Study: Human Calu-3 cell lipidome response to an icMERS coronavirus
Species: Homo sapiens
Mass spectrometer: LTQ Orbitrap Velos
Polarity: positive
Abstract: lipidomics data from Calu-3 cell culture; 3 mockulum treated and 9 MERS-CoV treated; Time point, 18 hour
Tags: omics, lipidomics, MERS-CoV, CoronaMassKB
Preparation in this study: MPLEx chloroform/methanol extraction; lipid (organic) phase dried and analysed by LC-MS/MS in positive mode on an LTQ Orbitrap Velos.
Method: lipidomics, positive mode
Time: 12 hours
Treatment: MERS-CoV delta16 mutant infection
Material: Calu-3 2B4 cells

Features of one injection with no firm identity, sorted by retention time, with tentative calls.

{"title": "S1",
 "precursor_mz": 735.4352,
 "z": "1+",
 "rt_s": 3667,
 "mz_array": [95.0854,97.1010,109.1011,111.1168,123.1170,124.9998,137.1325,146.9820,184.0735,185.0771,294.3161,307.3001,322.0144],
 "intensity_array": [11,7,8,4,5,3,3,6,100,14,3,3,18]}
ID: Fragments with one fitting formula: 123.1170 C9H15+, 109.1011 C8H13+, 97.1010 C7H13+, 95.0854 C7H11+. Candidate ion formulas, none certain: C46H59N2O6+ (score 0.12, explains 85%).

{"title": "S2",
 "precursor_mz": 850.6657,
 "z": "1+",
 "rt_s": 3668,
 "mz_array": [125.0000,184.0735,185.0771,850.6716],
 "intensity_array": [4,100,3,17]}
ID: Likely formula C50H92NO7P ([M+H]+, ion C50H93NO7P+).
Fragment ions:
  850.6716 = C50H93NO7P+ (precursor)
  184.0735 = C5H15NO4P+

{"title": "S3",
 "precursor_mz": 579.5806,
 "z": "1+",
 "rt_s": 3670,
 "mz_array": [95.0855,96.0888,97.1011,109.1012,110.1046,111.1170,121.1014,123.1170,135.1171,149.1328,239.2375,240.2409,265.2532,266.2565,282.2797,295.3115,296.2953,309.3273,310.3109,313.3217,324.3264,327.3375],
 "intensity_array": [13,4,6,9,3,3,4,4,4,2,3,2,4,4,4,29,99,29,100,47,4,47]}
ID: Likely N-[2-(heptadecanoylamino)ethyl]octadecanamide, CCCCCCCCCCCCCCCCCC(=O)NCCNC(=O)CCCCCCCCCCCCCCCC or a close isomer (C37H74N2O2, [M+H]+). Likely class: Fatty Acyls.
Fragment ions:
  327.3375 = C20H43N2O+
  313.3217 = C19H41N2O+
  310.3109 = C20H40NO+
  309.3273 = C20H41N2+
  296.2953 = C19H38NO+
  295.3115 = C19H39N2+
  135.1171 = C10H15+
  123.1170 = C9H15+
  109.1012 = C8H13+
  97.1011 = C7H13+
  95.0855 = C7H11+
Candidates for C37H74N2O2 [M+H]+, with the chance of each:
  N-[2-(heptadecanoylamino)ethyl]octadecanamide, CCCCCCCCCCCCCCCCCC(=O)NCCNC(=O)CCCCCCCCCCCCCCCC: 74%
  none of these: 26%

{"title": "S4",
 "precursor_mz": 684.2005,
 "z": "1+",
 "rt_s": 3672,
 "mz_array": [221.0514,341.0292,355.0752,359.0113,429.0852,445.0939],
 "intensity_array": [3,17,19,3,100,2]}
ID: Likely siloxane background ion. A better scan would help confirm this.

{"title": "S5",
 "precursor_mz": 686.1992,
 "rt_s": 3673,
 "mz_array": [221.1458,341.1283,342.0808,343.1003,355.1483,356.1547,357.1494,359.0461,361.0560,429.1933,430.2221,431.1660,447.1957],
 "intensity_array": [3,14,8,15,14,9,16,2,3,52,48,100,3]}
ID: Likely siloxane background ion. A better scan would help confirm this.

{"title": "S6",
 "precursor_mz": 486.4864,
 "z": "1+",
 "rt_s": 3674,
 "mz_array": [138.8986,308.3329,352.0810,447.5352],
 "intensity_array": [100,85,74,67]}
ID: Tentative composition C30H64NO3+.

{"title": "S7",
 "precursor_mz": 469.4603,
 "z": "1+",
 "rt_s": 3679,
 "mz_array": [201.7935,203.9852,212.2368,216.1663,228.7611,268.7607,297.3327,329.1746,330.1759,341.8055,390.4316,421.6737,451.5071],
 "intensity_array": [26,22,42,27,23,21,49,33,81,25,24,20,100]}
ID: Tentative composition C30H61O3+. A better scan would help confirm this.

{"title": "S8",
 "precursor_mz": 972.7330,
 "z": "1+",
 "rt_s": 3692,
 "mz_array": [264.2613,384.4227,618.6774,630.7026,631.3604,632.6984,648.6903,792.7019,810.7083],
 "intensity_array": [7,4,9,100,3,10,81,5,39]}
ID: Composition C54H102NO13+; not identified further. Likely class: Sphingolipids. A better scan would help confirm this.
Fragment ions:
  810.7083 = C53H94O5+•

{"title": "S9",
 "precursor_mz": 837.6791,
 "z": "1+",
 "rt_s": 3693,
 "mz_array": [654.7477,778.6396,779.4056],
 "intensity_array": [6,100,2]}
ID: Composition C47H95N2NaO6P+; not identified further. A better scan would help confirm this.

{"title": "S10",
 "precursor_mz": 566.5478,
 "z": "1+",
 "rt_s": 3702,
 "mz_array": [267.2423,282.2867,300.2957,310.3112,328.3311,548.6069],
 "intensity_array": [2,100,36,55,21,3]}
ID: Tentative composition C36H72NO3+. A better scan would help confirm this. Much of the strong signal is not assigned to this ion.

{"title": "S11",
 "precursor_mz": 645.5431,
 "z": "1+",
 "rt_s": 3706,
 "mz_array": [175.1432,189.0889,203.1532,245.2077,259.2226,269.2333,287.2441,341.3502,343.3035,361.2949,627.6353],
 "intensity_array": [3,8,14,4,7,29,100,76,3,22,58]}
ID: Likely formula C41H72O5 ([M+H]+, ion C41H73O5+). Much of the strong signal is not assigned to this ion.

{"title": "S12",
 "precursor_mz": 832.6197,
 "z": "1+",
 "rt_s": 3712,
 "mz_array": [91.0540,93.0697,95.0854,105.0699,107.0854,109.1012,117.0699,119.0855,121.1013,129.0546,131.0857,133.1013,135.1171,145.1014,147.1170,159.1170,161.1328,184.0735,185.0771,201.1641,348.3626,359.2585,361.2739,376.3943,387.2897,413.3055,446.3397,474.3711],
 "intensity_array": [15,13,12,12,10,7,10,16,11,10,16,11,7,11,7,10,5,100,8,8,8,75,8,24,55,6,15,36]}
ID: Tentative composition C49H87NO7P+.
Fragment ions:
  474.3711 = C26H53NO4P+
  446.3397 = C24H49NO4P+
  413.3055 = C27H41O3+
  387.2897 = C25H39O3+
  376.3943 = C26H50N+
  361.2739 = C23H37O3+
  359.2585 = C23H35O3+
  348.3626 = C24H46N+
  201.1641 = C15H21+
  184.0735 = C5H15NO4P+
  161.1328 = C12H17+
  159.1170 = C12H15+
  147.1170 = C11H15+
  145.1014 = C11H13+
  135.1171 = C10H15+
  133.1013 = C10H13+
  131.0857 = C10H11+
  129.0546 = C6H9O3+
  121.1013 = C9H13+
  119.0855 = C9H11+
  117.0699 = C9H9+
  109.1012 = C8H13+
  107.0854 = C8H11+
  105.0699 = C8H9+
  95.0854 = C7H11+
  93.0697 = C7H9+
  91.0540 = C7H7+

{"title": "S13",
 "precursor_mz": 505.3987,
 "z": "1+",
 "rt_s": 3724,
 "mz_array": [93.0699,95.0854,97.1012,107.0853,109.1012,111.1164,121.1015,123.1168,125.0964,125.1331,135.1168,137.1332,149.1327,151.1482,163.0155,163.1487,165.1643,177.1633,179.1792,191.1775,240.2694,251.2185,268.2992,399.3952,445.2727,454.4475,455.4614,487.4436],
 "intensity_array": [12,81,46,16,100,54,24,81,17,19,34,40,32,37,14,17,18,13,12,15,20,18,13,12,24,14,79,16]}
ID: Tentative composition C30H53N2O4+. A better scan would help confirm this.
Fragment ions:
  268.2992 = C18H38N+
  240.2694 = C16H34N+
  179.1792 = C13H23+
  177.1633 = C13H21+
  165.1643 = C12H21+
  163.1487 = C12H19+
  151.1482 = C11H19+
  149.1327 = C11H17+
  137.1332 = C10H17+
  135.1168 = C10H15+
  125.1331 = C9H17+
  125.0964 = C8H13O+
  123.1168 = C9H15+
  121.1015 = C9H13+
  111.1164 = C8H15+
  109.1012 = C8H13+
  107.0853 = C8H11+
  97.1012 = C7H13+
  95.0854 = C7H11+
  93.0699 = C7H9+

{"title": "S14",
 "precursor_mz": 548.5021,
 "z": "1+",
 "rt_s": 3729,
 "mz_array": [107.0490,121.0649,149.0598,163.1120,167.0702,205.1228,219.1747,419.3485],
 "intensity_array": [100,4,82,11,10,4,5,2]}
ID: Likely Irganox 1076, CCCCCCCCCCCCCCCCCCOC(=O)CCc1cc(C(C)(C)C)c(O)c(C(C)(C)C)c1 or a close isomer (C35H62O3, [M+NH4]+). Likely class: Fatty Acyls.
Fragment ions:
  219.1747 = C15H23O+
  167.0702 = C9H11O3+
  163.1120 = C11H15O+
  149.0598 = C9H9O2+
  121.0649 = C8H9O+
  107.0490 = C7H7O+
Candidates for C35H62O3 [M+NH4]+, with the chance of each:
  Irganox 1076, CCCCCCCCCCCCCCCCCCOC(=O)CCc1cc(C(C)(C)C)c(O)c(C(C)(C)C)c1: 81%
  none of these: 19%

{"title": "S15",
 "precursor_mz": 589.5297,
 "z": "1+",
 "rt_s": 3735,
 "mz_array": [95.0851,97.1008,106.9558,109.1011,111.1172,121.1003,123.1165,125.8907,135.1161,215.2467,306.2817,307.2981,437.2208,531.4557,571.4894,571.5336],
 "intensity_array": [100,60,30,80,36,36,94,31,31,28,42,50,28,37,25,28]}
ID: Fragments with one fitting formula: 123.1165 C9H15+, 111.1172 C8H15+, 109.1011 C8H13+, 97.1008 C7H13+, 95.0851 C7H11+.

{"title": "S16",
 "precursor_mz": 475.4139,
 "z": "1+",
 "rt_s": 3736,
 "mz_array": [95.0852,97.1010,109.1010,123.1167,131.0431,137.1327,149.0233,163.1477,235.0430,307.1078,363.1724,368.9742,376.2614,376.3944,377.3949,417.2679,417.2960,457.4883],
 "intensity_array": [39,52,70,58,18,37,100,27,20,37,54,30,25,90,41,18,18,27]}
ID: Tentative composition C31H55O3+. A better scan would help confirm this.

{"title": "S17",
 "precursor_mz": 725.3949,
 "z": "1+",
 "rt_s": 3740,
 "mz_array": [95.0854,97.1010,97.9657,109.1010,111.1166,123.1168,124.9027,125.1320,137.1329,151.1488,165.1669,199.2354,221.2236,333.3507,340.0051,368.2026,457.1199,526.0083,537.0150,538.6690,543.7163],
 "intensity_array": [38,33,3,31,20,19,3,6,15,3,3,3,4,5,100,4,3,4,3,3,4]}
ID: Fragments with one fitting formula: 137.1329 C10H17+, 125.1320 C9H17+, 123.1168 C9H15+, 111.1166 C8H15+, 109.1010 C8H13+, 97.1010 C7H13+, 95.0854 C7H11+.

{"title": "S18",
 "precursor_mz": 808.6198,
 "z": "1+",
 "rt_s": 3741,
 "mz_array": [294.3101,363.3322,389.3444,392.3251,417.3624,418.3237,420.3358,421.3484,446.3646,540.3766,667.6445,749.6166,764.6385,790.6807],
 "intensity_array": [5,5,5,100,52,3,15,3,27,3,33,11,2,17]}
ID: Composition C47H87NO7P+; not identified further. A better scan would help confirm this.

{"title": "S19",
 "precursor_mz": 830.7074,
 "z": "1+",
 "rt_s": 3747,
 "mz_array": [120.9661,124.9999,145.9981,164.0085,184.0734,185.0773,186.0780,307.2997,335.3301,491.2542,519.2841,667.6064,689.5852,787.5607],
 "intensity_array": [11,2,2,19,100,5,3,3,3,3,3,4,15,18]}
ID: Likely the lipid SM 42:2;O2 (C47H93N2O6P, [M+NH4]+). Another ion of the same compound would help confirm this.
Fragment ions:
  689.5852 = C40H82O6P+
  184.0734 = C5H15NO4P+
